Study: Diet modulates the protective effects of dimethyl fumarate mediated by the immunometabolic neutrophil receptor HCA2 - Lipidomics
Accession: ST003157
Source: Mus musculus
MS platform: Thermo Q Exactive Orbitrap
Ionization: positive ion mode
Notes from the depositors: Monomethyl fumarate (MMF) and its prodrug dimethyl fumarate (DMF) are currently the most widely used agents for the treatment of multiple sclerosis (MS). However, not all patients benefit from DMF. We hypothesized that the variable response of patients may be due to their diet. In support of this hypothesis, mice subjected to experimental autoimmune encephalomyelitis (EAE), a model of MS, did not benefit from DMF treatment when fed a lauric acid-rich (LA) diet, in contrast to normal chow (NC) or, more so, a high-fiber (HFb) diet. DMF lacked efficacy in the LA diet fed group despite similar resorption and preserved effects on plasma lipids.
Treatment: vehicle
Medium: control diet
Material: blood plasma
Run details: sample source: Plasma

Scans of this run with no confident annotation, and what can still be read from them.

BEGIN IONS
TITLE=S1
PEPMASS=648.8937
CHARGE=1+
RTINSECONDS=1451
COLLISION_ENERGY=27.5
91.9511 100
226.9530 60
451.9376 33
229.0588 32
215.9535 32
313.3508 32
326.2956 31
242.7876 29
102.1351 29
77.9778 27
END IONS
Likely inorganic or metal-containing ion.

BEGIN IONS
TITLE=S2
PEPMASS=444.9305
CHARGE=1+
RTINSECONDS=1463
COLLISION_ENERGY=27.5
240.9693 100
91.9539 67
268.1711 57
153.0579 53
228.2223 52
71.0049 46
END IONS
Likely inorganic or metal-containing ion. This scan alone may not settle the call.

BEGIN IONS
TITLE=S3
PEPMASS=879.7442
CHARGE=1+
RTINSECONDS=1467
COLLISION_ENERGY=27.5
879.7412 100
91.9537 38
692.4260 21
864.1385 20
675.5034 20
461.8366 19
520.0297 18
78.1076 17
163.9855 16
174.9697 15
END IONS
Composition C55H100NaO6+; not identified further. This ion alone may not settle the call. Some main peaks are unassigned, so the spectrum may be mixed.

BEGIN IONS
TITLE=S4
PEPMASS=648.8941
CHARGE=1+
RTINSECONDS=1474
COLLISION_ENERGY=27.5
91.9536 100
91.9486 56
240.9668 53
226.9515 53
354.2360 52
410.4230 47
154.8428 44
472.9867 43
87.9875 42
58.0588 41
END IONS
Likely inorganic or metal-containing ion.

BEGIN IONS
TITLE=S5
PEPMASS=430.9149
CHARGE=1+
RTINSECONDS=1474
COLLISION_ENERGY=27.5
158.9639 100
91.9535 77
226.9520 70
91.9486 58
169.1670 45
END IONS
Likely inorganic or metal-containing ion.

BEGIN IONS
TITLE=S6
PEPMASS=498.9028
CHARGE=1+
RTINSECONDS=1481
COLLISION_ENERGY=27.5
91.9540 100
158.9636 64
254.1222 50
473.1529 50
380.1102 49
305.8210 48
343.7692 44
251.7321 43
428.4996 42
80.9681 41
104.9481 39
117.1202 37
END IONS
Likely inorganic or metal-containing ion.

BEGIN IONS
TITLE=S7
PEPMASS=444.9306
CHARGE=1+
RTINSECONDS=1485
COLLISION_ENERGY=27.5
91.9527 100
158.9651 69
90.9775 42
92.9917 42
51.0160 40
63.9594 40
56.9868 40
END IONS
Likely inorganic or metal-containing ion.

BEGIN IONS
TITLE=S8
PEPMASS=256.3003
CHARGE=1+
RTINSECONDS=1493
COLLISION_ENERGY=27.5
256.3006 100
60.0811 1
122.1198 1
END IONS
Composition C17H38N+; not identified further. Likely class: Organonitrogen compounds. This scan alone may not settle the call.
Peak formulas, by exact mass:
- 60.0811 = C3H10N+
- 256.3006 = precursor
Structure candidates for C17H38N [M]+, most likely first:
- Trimethyltetradecylammonium, CCCCCCCCCCCCCC[N+](C)(C)C 0.43
- something else 0.57

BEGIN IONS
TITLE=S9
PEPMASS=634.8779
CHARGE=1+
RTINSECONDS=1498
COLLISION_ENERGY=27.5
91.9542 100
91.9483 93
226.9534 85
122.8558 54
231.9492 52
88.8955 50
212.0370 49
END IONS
Likely inorganic or metal-containing ion.

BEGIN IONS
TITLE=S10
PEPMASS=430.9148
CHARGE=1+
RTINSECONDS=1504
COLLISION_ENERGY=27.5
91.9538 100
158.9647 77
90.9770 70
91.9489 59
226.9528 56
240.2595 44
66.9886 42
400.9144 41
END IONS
Likely inorganic or metal-containing ion.

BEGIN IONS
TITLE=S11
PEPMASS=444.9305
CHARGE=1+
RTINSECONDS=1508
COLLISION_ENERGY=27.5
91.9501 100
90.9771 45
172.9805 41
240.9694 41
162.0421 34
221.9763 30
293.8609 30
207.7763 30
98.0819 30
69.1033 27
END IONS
Likely inorganic or metal-containing ion.

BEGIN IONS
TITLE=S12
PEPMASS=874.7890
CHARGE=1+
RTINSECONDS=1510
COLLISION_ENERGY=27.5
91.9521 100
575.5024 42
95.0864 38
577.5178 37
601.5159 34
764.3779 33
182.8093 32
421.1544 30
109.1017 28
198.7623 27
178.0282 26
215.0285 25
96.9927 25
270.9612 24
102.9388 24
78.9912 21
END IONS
Tentative composition C55H104NO6+.

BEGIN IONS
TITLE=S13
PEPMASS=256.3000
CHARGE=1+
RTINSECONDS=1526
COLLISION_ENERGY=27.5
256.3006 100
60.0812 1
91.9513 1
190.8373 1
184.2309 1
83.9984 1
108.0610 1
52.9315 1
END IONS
Composition C17H38N+; not identified further.

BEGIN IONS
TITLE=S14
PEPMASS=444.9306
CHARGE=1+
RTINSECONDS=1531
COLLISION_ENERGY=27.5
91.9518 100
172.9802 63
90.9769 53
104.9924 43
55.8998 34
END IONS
Likely inorganic or metal-containing ion.

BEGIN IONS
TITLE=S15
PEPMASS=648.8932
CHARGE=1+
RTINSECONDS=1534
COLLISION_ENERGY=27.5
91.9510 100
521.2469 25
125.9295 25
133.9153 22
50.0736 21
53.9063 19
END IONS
Likely inorganic or metal-containing ion.
